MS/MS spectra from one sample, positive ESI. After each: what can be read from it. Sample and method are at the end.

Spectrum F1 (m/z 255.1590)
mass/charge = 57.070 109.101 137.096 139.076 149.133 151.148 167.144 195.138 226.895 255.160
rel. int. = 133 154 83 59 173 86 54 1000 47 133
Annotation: Likely formula C14H22O4 ([M+H]+, ion C14H23O4+). (p = 0.88). It comes off at 10.3 min.
Annotated peaks: 255.160 precursor | 195.138 C12H19O2+ (loss of C2H4O2) | 167.144 C11H19O+ (loss of C3H4O3) | 151.148 C11H19+ | 149.133 C11H17+ | 139.076 C8H11O2+ | 137.096 C9H13O+ | 109.101 C8H13+ | 57.070 C4H9+

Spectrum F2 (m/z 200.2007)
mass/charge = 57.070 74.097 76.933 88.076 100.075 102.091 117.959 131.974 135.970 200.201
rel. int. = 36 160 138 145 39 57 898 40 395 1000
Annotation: Likely formula C12H25NO ([M+H]+, ion C12H26NO+). Much of the strong signal is not assigned to this ion. It comes off at 10.5 min.

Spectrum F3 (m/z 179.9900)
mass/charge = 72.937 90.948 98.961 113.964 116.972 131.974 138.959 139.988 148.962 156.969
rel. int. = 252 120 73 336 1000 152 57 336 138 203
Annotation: Likely inorganic or metal-containing ion. (p = 0.80). It comes off at 10.4 min.

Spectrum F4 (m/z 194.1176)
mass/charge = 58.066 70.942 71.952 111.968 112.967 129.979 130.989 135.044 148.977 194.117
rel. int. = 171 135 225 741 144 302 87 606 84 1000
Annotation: Likely formula C11H16NO2 ([M]+, ion C11H16NO2+). It comes off at 10.1 min.

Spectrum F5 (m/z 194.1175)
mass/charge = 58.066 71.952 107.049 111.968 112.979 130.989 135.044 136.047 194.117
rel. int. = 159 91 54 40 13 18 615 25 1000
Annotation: Tentatively (4-carboxyphenyl)methyl-trimethylazanium, C[N+](C)(C)Cc1ccc(C(=O)O)cc1 or a related isomer (C11H16NO2, [M]+). (p = 0.52). It comes off at 9.4 min.
Chance of each structure for C11H16NO2 [M]+: (4-carboxyphenyl)methyl-trimethylazanium, C[N+](C)(C)Cc1ccc(C(=O)O)cc1 0.43 | (3-carboxyphenyl)methyl-trimethylazanium, C[N+](C)(C)Cc1cccc(C(=O)O)c1 0.06 | none of these 0.51
Annotated peaks: 194.117 precursor | 135.044 C8H7O2+ (loss of C3H9N) | 107.049 C7H7O+ (loss of C4H9NO) | 58.066 C3H8N+

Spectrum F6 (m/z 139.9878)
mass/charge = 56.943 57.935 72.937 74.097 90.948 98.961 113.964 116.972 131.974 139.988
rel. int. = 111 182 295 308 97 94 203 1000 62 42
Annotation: Likely inorganic or metal-containing ion. (p = 0.80). It comes off at 10.4 min.

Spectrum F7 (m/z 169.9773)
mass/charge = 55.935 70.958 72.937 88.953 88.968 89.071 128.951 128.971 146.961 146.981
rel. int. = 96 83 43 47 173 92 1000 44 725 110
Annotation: Likely inorganic or metal-containing ion. (p = 0.80). It comes off at 9.4 min.

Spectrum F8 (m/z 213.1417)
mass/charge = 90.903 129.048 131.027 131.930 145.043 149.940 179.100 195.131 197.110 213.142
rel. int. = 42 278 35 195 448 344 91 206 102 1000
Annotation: Precursor loses H2O to 195.131. Formula: undetermined. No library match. It comes off at 10.1 min.

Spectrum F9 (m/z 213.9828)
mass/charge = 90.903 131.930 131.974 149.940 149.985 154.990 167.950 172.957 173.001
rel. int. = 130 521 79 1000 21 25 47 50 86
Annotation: Likely inorganic or metal-containing ion. (p = 0.80). It comes off at 10.2 min.

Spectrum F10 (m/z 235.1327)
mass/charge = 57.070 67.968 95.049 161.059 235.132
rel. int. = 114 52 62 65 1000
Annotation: Likely formula C14H18O3 ([M+H]+, ion C14H19O3+). (p = 0.79). It comes off at 10.4 min.
Chance of each structure for C14H18O3 [M+H]+: 3-(3-tert-butyl-4-hydroxy-5-methylphenyl)prop-2-enoic acid, Cc1cc(C=CC(=O)O)cc(C(C)(C)C)c1O 0.07 | [4-(2-oxopropyl)phenyl] 3-methylbutanoate, CC(=O)Cc1ccc(OC(=O)CC(C)C)cc1 0.04 | none of these 0.89
Annotated peaks: 235.132 precursor | 161.059 C10H9O2+ (loss of C4H10O) | 95.049 C6H7O+ | 57.070 C4H9+

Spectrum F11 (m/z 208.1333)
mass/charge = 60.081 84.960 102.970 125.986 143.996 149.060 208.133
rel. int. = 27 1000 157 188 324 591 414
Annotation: Ion formula probably C12H18NO2+. Much of the strong signal is not assigned to this ion. It comes off at 9.8 min.

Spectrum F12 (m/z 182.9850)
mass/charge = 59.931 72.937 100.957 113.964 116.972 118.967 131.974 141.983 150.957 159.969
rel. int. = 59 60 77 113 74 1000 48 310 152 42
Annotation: Likely inorganic or metal-containing ion. (p = 0.80). It comes off at 10.4 min.

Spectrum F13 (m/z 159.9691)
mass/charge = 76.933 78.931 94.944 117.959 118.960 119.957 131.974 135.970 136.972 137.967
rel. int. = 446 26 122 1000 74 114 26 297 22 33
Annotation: Likely inorganic or metal-containing ion. (p = 0.80). It comes off at 10.4 min.

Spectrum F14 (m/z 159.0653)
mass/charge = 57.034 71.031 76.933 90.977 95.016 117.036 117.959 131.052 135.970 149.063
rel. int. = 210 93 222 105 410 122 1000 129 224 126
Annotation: Likely inorganic or metal-containing ion. (p = 0.80). It comes off at 9.9 min.

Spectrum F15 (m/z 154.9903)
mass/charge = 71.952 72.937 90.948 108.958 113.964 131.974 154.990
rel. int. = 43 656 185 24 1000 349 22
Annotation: Likely inorganic or metal-containing ion. (p = 0.80). It comes off at 10.1 min.

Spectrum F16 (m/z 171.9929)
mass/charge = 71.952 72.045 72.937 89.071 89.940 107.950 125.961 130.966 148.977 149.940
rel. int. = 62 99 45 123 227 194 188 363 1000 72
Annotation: Likely inorganic or metal-containing ion. (p = 0.80). It comes off at 9.8 min.

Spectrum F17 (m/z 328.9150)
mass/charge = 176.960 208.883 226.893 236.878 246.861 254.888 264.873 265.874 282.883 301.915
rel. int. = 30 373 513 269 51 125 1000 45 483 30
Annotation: Likely inorganic or metal-containing ion. (p = 0.80). It comes off at 10.3 min.

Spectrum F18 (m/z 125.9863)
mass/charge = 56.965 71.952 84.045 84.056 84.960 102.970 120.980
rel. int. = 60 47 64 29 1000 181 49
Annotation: Probably not a sample metabolite as such: calcium adduct ion, CaC3H4NO2+. (p = 0.65). It comes off at 10.1 min.

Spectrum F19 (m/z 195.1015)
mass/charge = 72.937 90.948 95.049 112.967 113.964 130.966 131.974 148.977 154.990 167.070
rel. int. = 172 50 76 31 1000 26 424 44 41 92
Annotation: Ion formula probably C11H15O3+. Much of the strong signal is not assigned to this ion. It comes off at 10.5 min.

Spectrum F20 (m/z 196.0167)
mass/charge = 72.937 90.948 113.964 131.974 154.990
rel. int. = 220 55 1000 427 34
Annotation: Likely inorganic or metal-containing ion. (p = 0.80). It comes off at 10.3 min.

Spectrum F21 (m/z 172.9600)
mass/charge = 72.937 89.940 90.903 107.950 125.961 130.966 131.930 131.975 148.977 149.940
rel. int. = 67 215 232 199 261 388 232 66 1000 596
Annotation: Likely inorganic or metal-containing ion. (p = 0.80). It comes off at 10.3 min.

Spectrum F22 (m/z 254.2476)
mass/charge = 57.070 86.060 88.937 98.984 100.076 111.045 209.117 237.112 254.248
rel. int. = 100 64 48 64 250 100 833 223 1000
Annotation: Ion formula probably C16H32NO+. It comes off at 10.4 min.

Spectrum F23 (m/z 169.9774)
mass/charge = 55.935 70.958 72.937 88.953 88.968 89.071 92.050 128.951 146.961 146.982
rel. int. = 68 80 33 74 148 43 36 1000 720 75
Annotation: Likely inorganic or metal-containing ion. (p = 0.80). It comes off at 9.9 min.

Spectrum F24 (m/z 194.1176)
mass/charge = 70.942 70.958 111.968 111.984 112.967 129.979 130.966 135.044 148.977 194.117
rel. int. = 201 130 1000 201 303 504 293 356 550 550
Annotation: Likely formula C11H16NO2 ([M]+, ion C11H16NO2+). Much of the strong signal is not assigned to this ion. It comes off at 10.5 min.

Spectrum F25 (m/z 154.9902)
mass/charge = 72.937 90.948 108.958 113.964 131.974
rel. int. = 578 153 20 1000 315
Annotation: Likely inorganic or metal-containing ion. (p = 0.80). It comes off at 10.5 min.

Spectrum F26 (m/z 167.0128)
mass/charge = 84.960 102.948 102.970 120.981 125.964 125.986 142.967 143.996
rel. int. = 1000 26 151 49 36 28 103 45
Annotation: Likely inorganic or metal-containing ion. (p = 0.80). It comes off at 9.6 min.

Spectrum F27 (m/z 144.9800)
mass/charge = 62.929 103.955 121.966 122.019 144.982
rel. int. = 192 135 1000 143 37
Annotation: Likely inorganic or metal-containing ion. (p = 0.80). It comes off at 10.1 min.

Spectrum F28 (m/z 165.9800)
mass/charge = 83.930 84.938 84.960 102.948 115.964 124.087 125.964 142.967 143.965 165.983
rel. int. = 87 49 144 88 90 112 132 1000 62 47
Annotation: Likely inorganic or metal-containing ion. (p = 0.80). It comes off at 10.3 min.

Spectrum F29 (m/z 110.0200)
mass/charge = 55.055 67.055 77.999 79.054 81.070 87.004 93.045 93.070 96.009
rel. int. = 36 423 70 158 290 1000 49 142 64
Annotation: Formula: undetermined. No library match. It comes off at 10.0 min.

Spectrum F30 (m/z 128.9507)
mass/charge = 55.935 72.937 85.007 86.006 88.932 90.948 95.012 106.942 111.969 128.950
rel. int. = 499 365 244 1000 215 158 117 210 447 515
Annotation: Likely inorganic or metal-containing ion. (p = 0.80). It comes off at 10.5 min.

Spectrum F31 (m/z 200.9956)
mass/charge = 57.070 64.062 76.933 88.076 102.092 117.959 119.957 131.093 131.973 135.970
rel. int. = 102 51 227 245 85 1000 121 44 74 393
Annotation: Likely inorganic or metal-containing ion. (p = 0.80). It comes off at 10.5 min.

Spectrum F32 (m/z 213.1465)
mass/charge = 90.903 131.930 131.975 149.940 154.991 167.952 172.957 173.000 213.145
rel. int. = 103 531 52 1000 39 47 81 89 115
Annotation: Likely inorganic or metal-containing ion. (p = 0.80). It comes off at 10.3 min.

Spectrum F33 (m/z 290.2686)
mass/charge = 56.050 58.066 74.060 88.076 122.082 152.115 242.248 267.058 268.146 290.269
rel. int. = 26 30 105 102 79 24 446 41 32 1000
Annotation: Tentatively N,N-bis(2-hydroxyethyl)dodecan-1-amine oxide, CCCCCCCCCCCC[N+]([O-])(CCO)CCO or a related isomer (C16H35NO3, [M+H]+). Class: Organonitrogen compounds. (p = 0.51). It comes off at 10.3 min.
Chance of each structure for C16H35NO3 [M+H]+: N,N-bis(2-hydroxyethyl)dodecan-1-amine oxide, CCCCCCCCCCCC[N+]([O-])(CCO)CCO 0.33 | none of these 0.67
Annotated peaks: 290.269 precursor | 242.248 C15H32NO+ (loss of CH4O2) | 122.082 C4H12NO3+ | 88.076 C4H10NO+ | 74.060 C3H8NO+ | 58.066 C3H8N+ | 56.050 C3H6N+

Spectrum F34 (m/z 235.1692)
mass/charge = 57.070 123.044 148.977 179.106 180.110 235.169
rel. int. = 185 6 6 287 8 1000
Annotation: Tentatively 3,5-Ditert-butyl-4-hydroxybenzaldehyde, CC(C)(C)c1cc(C=O)cc(C(C)(C)C)c1O (C15H22O2, [M+H]+). (p = 0.51). It comes off at 10.5 min.
Chance of each structure for C15H22O2 [M+H]+: 3,5-Ditert-butyl-4-hydroxybenzaldehyde, CC(C)(C)c1cc(C=O)cc(C(C)(C)C)c1O 0.51 | 3,5-Di-tert-butylsalicylaldehyde, CC(C)(C)c1cc(C=O)c(O)c(C(C)(C)C)c1 0.06 | none of these 0.43
Annotated peaks: 235.169 precursor | 179.106 C11H15O2+ (loss of C4H8) | 57.070 C4H9+

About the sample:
Acquired on: Q Exactive
This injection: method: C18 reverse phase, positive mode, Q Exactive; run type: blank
Title: CMI - SEED - Cecum Metabolomics
